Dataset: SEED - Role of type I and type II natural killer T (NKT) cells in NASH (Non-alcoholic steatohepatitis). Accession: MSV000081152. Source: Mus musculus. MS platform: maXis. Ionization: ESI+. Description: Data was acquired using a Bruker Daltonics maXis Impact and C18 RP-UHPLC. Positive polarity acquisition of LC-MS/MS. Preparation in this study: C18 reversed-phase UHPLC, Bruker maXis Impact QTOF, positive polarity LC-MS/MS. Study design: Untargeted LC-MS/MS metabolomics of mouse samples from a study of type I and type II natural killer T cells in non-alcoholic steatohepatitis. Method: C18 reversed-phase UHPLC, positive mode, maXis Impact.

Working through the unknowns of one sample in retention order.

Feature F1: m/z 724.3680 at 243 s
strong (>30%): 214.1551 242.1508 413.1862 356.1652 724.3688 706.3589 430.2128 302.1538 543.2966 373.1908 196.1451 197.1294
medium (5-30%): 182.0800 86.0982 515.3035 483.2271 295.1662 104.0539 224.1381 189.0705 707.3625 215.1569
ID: Mass differences fit H2O to 706.3589.

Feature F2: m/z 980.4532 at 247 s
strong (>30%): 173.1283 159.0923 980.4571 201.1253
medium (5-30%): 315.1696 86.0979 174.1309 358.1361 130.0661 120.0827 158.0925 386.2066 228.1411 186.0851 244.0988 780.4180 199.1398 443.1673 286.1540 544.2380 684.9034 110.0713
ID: Low-mass fragments fit 159.0923 C10H11N2+, 158.0925 C6H12N3O2+, 130.0661 C9H8N+, 110.0713 C5H8N3+.

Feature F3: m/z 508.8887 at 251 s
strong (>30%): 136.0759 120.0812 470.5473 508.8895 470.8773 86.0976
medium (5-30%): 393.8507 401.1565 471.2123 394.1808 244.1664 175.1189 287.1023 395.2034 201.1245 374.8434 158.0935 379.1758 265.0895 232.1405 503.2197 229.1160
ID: Low-mass fragments fit 136.0759 C8H10NO+.

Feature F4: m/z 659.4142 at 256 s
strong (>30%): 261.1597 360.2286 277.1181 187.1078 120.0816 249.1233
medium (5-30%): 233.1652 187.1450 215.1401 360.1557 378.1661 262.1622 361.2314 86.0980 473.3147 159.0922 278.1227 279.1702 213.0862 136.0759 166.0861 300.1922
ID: C34H55N6O7+; most likely C34H54N6O7 as [M+H]+. No structure assigned. Class: Polypeptides. A better scan would help confirm this. Estimated probability 0.89.
Assigned peaks: 136.0759 = C8H10NO+; 159.0922 = C10H11N2+; 166.0861 = C9H12NO2+; 187.1078 = C8H15N2O3+; 187.1450 = C9H19N2O2+; 215.1401 = C10H19N2O3+; 233.1652 = C14H21N2O+; 249.1233 = C13H17N2O3+; 261.1597 = C15H21N2O2+; 300.1922 = C14H26N3O4+; 360.1557 = C18H22N3O5+; 360.2286 = C20H30N3O3+; 473.3147 = C26H41N4O4+

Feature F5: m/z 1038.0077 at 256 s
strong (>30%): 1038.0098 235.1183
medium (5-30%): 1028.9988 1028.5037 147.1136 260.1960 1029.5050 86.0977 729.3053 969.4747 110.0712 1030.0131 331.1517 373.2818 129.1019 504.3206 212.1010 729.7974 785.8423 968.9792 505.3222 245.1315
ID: Low-mass fragments fit 147.1136 C6H15N2O2+, 110.0712 C5H8N3+.

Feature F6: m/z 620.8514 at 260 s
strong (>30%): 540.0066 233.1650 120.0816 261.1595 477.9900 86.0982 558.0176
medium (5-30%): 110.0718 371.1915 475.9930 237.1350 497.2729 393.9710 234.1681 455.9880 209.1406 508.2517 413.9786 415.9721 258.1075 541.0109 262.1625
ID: Low-mass fragments fit 110.0718 C5H8N3+.

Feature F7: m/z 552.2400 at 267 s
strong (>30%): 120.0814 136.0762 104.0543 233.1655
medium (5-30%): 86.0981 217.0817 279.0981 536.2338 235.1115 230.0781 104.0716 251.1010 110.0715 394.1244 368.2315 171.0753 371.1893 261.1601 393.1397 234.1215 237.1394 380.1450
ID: Low-mass fragments fit 136.0762 C8H10NO+, 110.0715 C5H8N3+.

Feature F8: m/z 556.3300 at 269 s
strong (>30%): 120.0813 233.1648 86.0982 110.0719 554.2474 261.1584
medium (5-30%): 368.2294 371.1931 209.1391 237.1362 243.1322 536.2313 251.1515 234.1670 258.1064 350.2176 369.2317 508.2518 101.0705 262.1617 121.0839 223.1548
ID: Low-mass fragments fit 110.0719 C5H8N3+.

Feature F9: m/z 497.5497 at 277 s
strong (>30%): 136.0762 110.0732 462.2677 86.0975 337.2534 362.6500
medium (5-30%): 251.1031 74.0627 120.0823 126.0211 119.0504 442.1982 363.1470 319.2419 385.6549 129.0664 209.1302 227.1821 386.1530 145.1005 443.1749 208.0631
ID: Low-mass fragments fit 136.0762 C8H10NO+, 129.0664 C5H9N2O2+.

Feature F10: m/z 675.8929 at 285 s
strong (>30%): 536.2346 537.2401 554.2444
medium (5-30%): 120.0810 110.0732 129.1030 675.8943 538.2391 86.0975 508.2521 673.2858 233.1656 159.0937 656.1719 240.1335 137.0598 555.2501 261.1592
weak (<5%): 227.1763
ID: Low-mass fragments fit 129.1030 C6H13N2O+.

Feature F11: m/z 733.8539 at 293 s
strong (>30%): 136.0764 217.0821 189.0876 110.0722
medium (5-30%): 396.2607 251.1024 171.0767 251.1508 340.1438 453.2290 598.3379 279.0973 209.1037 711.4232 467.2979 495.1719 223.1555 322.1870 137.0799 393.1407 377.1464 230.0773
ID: Low-mass fragments fit 171.0767 C7H11N2O3+, 136.0764 C8H10NO+.

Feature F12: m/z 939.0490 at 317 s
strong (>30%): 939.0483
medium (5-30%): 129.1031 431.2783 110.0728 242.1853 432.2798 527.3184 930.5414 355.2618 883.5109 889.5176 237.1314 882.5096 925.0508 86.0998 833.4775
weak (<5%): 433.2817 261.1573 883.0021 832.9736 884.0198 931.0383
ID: Low-mass fragments fit 129.1031 C6H13N2O+.

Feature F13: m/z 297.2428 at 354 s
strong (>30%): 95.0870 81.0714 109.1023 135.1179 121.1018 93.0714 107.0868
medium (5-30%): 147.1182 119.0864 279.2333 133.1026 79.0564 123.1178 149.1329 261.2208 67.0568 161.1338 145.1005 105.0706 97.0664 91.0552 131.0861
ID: Ion formula C18H33O3+; adduct and structure open. A better scan would help confirm this. Estimated probability 0.98.
Assigned peaks: 91.0552 = C7H7+; 105.0706 = C8H9+; 107.0868 = C8H11+; 109.1023 = C8H13+; 119.0864 = C9H11+; 121.1018 = C9H13+; 123.1178 = C9H15+; 131.0861 = C10H11+; 133.1026 = C10H13+; 135.1179 = C10H15+; 147.1182 = C11H15+; 149.1329 = C11H17+; 161.1338 = C12H17+; 279.2333 = C18H31O2+ (loss of H2O)

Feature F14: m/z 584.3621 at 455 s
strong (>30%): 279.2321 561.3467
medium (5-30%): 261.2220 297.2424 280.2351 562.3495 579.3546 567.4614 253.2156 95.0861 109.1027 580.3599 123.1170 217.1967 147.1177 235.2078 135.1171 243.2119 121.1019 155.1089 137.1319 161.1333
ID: Low-mass fragments fit 161.1333 C12H17+, 147.1177 C11H15+, 135.1171 C10H15+, 123.1170 C9H15+, 121.1019 C9H13+, 95.0861 C7H11+.

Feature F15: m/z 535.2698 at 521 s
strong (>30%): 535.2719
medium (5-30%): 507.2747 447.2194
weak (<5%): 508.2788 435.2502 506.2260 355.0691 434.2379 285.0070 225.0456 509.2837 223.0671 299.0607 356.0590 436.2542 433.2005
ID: Likely siloxane background ion. A better scan would help confirm this. Estimated probability 0.92.

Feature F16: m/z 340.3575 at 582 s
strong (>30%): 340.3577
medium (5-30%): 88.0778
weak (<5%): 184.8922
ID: Ion formula C22H46NO+; adduct and structure open. A better scan would help confirm this.
